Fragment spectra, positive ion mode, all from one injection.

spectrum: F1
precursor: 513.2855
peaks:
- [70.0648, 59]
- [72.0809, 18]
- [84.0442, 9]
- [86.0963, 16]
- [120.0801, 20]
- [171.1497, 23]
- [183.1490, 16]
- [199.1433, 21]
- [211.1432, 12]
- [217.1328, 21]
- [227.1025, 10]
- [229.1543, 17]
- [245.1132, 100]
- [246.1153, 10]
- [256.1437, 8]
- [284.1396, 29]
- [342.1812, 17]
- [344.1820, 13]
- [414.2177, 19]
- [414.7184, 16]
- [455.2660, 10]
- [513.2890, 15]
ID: Fragments with one fitting formula: 171.1497 C9H19N2O+, 86.0963 C5H12N+, 84.0442 C4H6NO+, 72.0809 C4H10N+, 70.0648 C4H8N+. Commonly read as 86.0963 (leucine or isoleucine immonium), 70.0648 (proline immonium), though other structures fit. It comes off at 297 s.

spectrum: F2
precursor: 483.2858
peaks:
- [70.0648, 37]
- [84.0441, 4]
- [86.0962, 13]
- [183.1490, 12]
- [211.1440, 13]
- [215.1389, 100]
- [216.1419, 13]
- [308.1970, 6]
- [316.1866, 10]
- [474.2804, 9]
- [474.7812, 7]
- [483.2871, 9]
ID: Fragments with one fitting formula: 86.0962 C5H12N+, 70.0648 C4H8N+. Commonly read as 70.0648 (proline immonium), though other structures fit. It comes off at 293 s.

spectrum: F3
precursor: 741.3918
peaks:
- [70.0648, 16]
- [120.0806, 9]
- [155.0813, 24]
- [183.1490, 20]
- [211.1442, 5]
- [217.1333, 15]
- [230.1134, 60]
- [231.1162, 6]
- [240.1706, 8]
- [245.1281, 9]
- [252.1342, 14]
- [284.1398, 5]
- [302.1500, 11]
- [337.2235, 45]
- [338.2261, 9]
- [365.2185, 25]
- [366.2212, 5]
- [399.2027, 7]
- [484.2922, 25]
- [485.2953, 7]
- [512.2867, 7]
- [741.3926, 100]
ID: C36H53N8O9+; most likely C36H52N8O9 as [M+H]+. No structure assigned. (p = 0.88). It comes off at 300 s.
Chance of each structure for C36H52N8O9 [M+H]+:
0.47 CCC(C)C(NC(=O)C1CCCN1C(=O)CNC(=O)C1CCCN1C(=O)C(N)Cc1ccccc1)C(=O)N1CCCC1C(=O)NC(CC(N)=O)C(=O)O
0.53 not listed
Annotated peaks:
m/z 741.3926 precursor
m/z 302.1500 C16H20N3O3+
m/z 284.1398 C16H18N3O2+
m/z 252.1342 C12H18N3O3+
m/z 245.1281 C14H17N2O2+
m/z 240.1706 C12H22N3O2+
m/z 217.1333 C13H17N2O+
m/z 155.0813 C7H11N2O2+
m/z 70.0648 C4H8N+

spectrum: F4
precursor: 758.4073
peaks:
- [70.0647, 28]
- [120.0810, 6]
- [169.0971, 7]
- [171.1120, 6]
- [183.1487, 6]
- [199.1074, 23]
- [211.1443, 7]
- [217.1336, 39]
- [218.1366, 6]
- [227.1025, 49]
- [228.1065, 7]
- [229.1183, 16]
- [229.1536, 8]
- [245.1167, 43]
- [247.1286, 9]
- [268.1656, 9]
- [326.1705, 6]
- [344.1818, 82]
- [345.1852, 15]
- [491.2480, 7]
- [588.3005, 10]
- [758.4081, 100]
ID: C37H56N7O10+; most likely C37H55N7O10 as [M+H]+. No structure assigned. (p = 0.70). It comes off at 292 s.
Annotated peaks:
m/z 758.4081 precursor
m/z 268.1656 C13H22N3O3+
m/z 245.1167 C15H17O3+
m/z 217.1336 C13H17N2O+
m/z 199.1074 C9H15N2O3+
m/z 171.1120 C8H15N2O2+
m/z 169.0971 C8H13N2O2+
m/z 70.0647 C4H8N+

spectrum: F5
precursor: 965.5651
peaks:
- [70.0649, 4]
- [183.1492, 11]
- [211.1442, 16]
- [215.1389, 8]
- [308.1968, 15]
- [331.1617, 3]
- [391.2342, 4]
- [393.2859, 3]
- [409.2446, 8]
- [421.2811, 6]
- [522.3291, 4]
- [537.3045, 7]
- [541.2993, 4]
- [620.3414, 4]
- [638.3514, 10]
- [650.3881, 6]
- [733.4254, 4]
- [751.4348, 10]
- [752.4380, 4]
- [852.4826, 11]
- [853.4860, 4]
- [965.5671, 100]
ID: Tentatively CCC(C)C(N)C(=O)N1CCCC1C(=O)N1CCCC1C(=O)NC(CC(C)C)C(=O)NC(C(=O)NC(CCC(N)=O)C(=O)NC(C(=O)N1CCCC1C(=O)NC(C(=O)O)C(C)C)C(C)O)C(C)O or a related isomer (C45H76N10O13, [M+H]+). (p = 0.52). It comes off at 299 s.
Chance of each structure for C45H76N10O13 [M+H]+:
0.52 CCC(C)C(N)C(=O)N1CCCC1C(=O)N1CCCC1C(=O)NC(CC(C)C)C(=O)NC(C(=O)NC(CCC(N)=O)C(=O)NC(C(=O)N1CCCC1C(=O)NC(C(=O)O)C(C)C)C(C)O)C(C)O
0.48 not listed
Annotated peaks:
m/z 965.5671 precursor
m/z 308.1968 C16H26N3O3+
m/z 215.1389 C10H19N2O3+
m/z 70.0649 C4H8N+

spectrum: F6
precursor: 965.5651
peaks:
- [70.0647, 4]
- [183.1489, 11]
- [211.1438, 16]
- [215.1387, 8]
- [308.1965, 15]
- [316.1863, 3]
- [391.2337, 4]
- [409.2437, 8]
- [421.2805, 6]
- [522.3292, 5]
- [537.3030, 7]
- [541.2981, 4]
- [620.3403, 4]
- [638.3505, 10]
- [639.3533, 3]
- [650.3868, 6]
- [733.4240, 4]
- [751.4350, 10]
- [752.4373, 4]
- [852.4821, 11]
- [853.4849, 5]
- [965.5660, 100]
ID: Tentatively CCC(C)C(N)C(=O)N1CCCC1C(=O)N1CCCC1C(=O)NC(CC(C)C)C(=O)NC(C(=O)NC(CCC(N)=O)C(=O)NC(C(=O)N1CCCC1C(=O)NC(C(=O)O)C(C)C)C(C)O)C(C)O or a related isomer (C45H76N10O13, [M+H]+). (p = 0.52). It comes off at 300 s.
Chance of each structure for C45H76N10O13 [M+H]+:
0.52 CCC(C)C(N)C(=O)N1CCCC1C(=O)N1CCCC1C(=O)NC(CC(C)C)C(=O)NC(C(=O)NC(CCC(N)=O)C(=O)NC(C(=O)N1CCCC1C(=O)NC(C(=O)O)C(C)C)C(C)O)C(C)O
0.48 not listed
Annotated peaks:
m/z 965.5660 precursor
m/z 308.1965 C16H26N3O3+
m/z 215.1387 C10H19N2O3+
m/z 70.0647 C4H8N+

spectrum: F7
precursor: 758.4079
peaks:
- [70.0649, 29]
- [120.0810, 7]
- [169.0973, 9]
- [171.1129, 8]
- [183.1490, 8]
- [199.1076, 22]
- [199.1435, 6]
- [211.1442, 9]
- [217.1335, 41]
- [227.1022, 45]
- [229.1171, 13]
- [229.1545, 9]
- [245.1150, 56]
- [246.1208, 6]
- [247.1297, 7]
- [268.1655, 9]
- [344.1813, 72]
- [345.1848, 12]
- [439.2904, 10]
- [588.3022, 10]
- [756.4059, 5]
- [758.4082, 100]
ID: C37H56N7O10+; most likely C37H55N7O10 as [M+H]+. No structure assigned. (p = 0.70). It comes off at 291 s.
Annotated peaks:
m/z 758.4082 precursor
m/z 588.3022 C29H42N5O8+
m/z 268.1655 C13H22N3O3+
m/z 245.1150 C11H13N6O+
m/z 229.1171 C10H17N2O4+
m/z 227.1022 C10H15N2O4+
m/z 217.1335 C13H17N2O+
m/z 199.1435 C10H19N2O2+
m/z 199.1076 C9H15N2O3+
m/z 171.1129 C8H15N2O2+
m/z 169.0973 C8H13N2O2+
m/z 70.0649 C4H8N+

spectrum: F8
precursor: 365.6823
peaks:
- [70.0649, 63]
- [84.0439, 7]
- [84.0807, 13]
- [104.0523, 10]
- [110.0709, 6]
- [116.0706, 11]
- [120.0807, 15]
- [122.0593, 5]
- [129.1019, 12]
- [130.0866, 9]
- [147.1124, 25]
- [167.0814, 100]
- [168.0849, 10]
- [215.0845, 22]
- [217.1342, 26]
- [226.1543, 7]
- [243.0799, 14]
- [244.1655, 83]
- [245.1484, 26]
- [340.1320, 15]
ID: Fragments with one fitting formula: 147.1124 C6H15N2O2+, 130.0866 C6H12NO2+, 116.0706 C5H10NO2+, 110.0709 C5H8N3+, 84.0807 C5H10N+, 84.0439 C4H6NO+, 70.0649 C4H8N+. Commonly read as 70.0649 (proline immonium), though other structures fit. It comes off at 293 s.

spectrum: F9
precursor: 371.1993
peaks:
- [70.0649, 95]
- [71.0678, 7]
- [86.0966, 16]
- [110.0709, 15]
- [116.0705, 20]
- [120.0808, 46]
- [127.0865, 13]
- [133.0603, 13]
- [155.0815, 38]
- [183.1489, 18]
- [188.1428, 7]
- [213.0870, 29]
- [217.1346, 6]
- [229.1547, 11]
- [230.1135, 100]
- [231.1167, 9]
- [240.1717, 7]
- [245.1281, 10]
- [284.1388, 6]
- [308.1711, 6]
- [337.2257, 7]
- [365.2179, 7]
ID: Candidate ion formulas, none certain: C18H31N2O4S+ 0.32. Fragments with one fitting formula: 155.0815 C7H11N2O2+, 116.0705 C5H10NO2+, 110.0709 C5H8N3+, 86.0966 C5H12N+, 70.0649 C4H8N+. Commonly read as 110.0709 (histidine immonium), 86.0966 (leucine or isoleucine immonium), 70.0649 (proline immonium), though other structures fit. It comes off at 294 s.

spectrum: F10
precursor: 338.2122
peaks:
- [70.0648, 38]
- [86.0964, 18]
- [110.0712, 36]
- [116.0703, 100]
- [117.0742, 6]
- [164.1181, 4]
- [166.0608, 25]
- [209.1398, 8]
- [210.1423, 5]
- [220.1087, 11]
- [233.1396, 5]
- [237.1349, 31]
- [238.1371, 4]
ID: Fragments with one fitting formula: 116.0703 C5H10NO2+, 86.0964 C5H12N+, 70.0648 C4H8N+. Commonly read as 86.0964 (leucine or isoleucine immonium), 70.0648 (proline immonium), though other structures fit. It comes off at 295 s.

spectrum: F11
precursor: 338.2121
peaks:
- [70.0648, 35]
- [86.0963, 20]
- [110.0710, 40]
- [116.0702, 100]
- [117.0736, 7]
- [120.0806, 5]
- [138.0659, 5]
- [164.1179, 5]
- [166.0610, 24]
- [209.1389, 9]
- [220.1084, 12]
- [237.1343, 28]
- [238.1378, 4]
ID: Fragments with one fitting formula: 116.0702 C5H10NO2+, 110.0710 C5H8N3+, 86.0963 C5H12N+, 70.0648 C4H8N+. Commonly read as 110.0710 (histidine immonium), 86.0963 (leucine or isoleucine immonium), 70.0648 (proline immonium), though other structures fit. It comes off at 292 s.

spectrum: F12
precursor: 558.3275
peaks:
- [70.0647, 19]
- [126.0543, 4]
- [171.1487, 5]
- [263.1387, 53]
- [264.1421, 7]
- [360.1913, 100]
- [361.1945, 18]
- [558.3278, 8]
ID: Likely CC(C)C(N)C(=O)NC(C(=O)N1CCCC1C(=O)N1CCCC1C(=O)NC(Cc1ccccc1)C(=O)O)C(C)C or a close isomer (C29H43N5O6, [M+H]+). (p = 0.79). It comes off at 289 s.
Chance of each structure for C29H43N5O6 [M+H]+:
0.79 CC(C)C(N)C(=O)NC(C(=O)N1CCCC1C(=O)N1CCCC1C(=O)NC(Cc1ccccc1)C(=O)O)C(C)C
0.21 not listed
Annotated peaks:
m/z 558.3278 precursor
m/z 360.1913 C19H26N3O4+
m/z 263.1387 C14H19N2O3+
m/z 171.1487 C9H19N2O+
m/z 126.0543 C6H8NO2+
m/z 70.0647 C4H8N+

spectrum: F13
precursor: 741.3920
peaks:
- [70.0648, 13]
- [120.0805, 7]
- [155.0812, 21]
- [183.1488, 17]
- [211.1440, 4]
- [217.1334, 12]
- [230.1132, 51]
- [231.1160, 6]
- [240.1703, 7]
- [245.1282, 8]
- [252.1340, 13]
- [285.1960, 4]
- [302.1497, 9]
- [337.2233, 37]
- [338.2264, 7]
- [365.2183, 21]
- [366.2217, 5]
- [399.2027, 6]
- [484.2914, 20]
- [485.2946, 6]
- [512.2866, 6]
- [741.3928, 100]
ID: C36H53N8O9+; most likely C36H52N8O9 as [M+H]+. No structure assigned. (p = 0.88). It comes off at 298 s.
Chance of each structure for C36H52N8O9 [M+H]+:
0.47 CCC(C)C(NC(=O)C1CCCN1C(=O)CNC(=O)C1CCCN1C(=O)C(N)Cc1ccccc1)C(=O)N1CCCC1C(=O)NC(CC(N)=O)C(=O)O
0.53 not listed
Annotated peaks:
m/z 741.3928 precursor
m/z 302.1497 C16H20N3O3+
m/z 285.1960 C18H25N2O+
m/z 252.1340 C12H18N3O3+
m/z 245.1282 C14H17N2O2+
m/z 240.1703 C12H22N3O2+
m/z 230.1132 C9H16N3O4+
m/z 217.1334 C13H17N2O+
m/z 155.0812 C7H11N2O2+
m/z 70.0648 C4H8N+

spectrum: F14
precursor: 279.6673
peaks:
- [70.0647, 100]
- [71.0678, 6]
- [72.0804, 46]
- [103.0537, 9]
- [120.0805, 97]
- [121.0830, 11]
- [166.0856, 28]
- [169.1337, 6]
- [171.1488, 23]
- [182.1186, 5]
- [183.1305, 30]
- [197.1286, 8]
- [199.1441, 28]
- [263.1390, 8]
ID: Fragments with one fitting formula: 72.0804 C4H10N+, 70.0647 C4H8N+. Commonly read as 70.0647 (proline immonium), though other structures fit. It comes off at 298 s.

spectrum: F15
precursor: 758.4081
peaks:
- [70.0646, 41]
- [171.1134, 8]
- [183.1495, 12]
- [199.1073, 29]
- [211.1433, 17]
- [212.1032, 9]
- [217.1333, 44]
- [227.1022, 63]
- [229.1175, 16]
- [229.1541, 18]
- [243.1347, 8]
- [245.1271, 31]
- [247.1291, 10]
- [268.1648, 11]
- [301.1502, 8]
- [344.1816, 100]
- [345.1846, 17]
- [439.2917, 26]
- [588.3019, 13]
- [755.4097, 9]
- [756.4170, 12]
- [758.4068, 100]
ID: C37H56N7O10+; most likely C37H55N7O10 as [M+H]+. No structure assigned. (p = 0.78). It comes off at 289 s.
Annotated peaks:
m/z 758.4068 precursor
m/z 588.3019 C29H42N5O8+
m/z 268.1648 C13H22N3O3+
m/z 229.1175 C10H17N2O4+
m/z 227.1022 C10H15N2O4+
m/z 217.1333 C13H17N2O+
m/z 212.1032 C9H14N3O3+
m/z 199.1073 C9H15N2O3+
m/z 171.1134 C8H15N2O2+
m/z 70.0646 C4H8N+

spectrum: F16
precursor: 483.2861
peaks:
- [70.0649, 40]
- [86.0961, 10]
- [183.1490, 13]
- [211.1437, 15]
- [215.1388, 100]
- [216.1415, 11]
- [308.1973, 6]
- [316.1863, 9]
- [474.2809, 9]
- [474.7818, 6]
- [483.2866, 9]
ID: Fragments with one fitting formula: 86.0961 C5H12N+, 70.0649 C4H8N+. Commonly read as 70.0649 (proline immonium), though other structures fit. It comes off at 291 s.

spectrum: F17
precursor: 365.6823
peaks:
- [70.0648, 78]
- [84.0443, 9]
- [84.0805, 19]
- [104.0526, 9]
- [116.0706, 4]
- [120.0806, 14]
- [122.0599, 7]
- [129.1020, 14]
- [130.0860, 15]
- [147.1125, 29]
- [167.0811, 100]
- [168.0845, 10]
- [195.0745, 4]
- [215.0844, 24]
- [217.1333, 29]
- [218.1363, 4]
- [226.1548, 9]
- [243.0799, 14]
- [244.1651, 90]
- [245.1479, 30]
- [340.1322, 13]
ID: Fragments with one fitting formula: 147.1125 C6H15N2O2+, 84.0805 C5H10N+, 84.0443 C4H6NO+, 70.0648 C4H8N+. Commonly read as 84.0805 (lysine or pipecolate immonium), 70.0648 (proline immonium), though other structures fit. It comes off at 296 s.

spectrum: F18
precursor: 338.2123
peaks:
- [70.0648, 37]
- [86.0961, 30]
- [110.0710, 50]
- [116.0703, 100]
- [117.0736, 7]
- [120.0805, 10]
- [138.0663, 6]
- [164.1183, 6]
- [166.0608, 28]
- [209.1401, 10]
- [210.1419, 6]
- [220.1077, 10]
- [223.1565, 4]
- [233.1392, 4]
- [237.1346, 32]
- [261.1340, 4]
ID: Fragments with one fitting formula: 116.0703 C5H10NO2+, 110.0710 C5H8N3+, 86.0961 C5H12N+, 70.0648 C4H8N+. Commonly read as 110.0710 (histidine immonium), 86.0961 (leucine or isoleucine immonium), 70.0648 (proline immonium), though other structures fit. It comes off at 290 s.

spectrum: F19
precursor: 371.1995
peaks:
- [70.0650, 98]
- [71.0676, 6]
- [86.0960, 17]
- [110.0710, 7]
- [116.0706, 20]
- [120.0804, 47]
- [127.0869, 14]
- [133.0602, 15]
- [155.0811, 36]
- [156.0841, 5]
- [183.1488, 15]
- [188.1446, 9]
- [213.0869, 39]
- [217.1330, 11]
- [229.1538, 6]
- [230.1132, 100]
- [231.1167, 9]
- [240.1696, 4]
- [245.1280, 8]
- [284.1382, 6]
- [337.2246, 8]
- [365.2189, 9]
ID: Candidate ion formulas, none certain: C18H31N2O4S+ 0.29. Fragments with one fitting formula: 127.0869 C6H11N2O+, 116.0706 C5H10NO2+, 110.0710 C5H8N3+, 86.0960 C5H12N+, 70.0650 C4H8N+. Commonly read as 86.0960 (leucine or isoleucine immonium), 70.0650 (proline immonium), though other structures fit. It comes off at 295 s.

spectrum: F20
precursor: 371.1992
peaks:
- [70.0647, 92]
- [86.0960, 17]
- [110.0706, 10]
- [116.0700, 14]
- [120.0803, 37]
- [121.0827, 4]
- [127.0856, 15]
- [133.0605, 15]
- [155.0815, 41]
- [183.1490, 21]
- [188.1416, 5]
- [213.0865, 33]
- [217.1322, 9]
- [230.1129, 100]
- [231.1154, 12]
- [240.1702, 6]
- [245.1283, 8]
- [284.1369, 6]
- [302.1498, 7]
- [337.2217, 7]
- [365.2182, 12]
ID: Candidate ion formulas, none certain: C18H31N2O4S+ 0.23. Fragments with one fitting formula: 155.0815 C7H11N2O2+, 116.0700 C5H10NO2+, 110.0706 C5H8N3+, 86.0960 C5H12N+, 70.0647 C4H8N+. Commonly read as 86.0960 (leucine or isoleucine immonium), 70.0647 (proline immonium), though other structures fit. It comes off at 296 s.

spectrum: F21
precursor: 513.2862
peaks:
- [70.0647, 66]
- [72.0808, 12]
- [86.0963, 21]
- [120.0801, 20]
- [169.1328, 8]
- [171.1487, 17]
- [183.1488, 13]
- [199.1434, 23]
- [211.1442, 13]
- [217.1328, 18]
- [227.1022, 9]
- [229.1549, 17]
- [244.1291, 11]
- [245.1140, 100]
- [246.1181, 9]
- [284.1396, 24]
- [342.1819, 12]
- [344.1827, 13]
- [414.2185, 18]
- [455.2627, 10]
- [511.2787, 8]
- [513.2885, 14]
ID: Fragments with one fitting formula: 86.0963 C5H12N+, 72.0808 C4H10N+, 70.0647 C4H8N+. Commonly read as 86.0963 (leucine or isoleucine immonium), 70.0647 (proline immonium), though other structures fit. It comes off at 298 s.

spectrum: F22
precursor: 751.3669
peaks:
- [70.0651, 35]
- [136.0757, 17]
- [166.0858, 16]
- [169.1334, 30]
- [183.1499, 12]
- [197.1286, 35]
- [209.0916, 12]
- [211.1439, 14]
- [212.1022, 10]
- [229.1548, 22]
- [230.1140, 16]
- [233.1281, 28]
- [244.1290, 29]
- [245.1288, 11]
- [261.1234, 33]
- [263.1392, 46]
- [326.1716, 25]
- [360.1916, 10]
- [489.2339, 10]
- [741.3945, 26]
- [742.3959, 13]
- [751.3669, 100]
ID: Tentatively CC(C)C(NC(=O)C1CCCN1C(=O)C(N)Cc1ccc(O)cc1)C(=O)NC(CCC(=O)O)C(=O)N1CCCC1C(=O)NC(Cc1ccccc1)C(=O)O or a related isomer (C38H50N6O10, [M+H]+). A better scan would help confirm this. (p = 0.63). It comes off at 288 s.
Chance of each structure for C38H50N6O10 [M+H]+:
0.63 CC(C)C(NC(=O)C1CCCN1C(=O)C(N)Cc1ccc(O)cc1)C(=O)NC(CCC(=O)O)C(=O)N1CCCC1C(=O)NC(Cc1ccccc1)C(=O)O
0.03 CC(C)C(NC(=O)C(N)Cc1ccc(O)cc1)C(=O)N1CCCC1C(=O)NC(CCC(=O)O)C(=O)N1CCCC1C(=O)NC(Cc1ccccc1)C(=O)O
0.34 not listed
Annotated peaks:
m/z 751.3669 precursor
m/z 489.2339 C24H33N4O7+
m/z 360.1916 C19H26N3O4+
m/z 326.1716 C15H24N3O5+
m/z 263.1392 C14H19N2O3+
m/z 261.1234 C14H17N2O3+
m/z 245.1288 C14H17N2O2+
m/z 244.1290 C10H18N3O4+
m/z 233.1281 C13H17N2O2+
m/z 230.1140 C9H16N3O4+
m/z 212.1022 C9H14N3O3+
m/z 209.0916 C10H13N2O3+
m/z 197.1286 C10H17N2O2+
m/z 169.1334 C9H17N2O+
m/z 166.0858 C9H12NO2+
m/z 136.0757 C8H10NO+
m/z 70.0651 C4H8N+

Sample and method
Sample origin: Burkholderia
Acquired on: impact
Extract: solid-phase extraction
Strain: Burkholderia thailandensis E264
Medium: LB
Time: 24 h
Title: Burkholderia trimethoprim LB
Tags: Burkholderia, Trimethoprim
MassIVE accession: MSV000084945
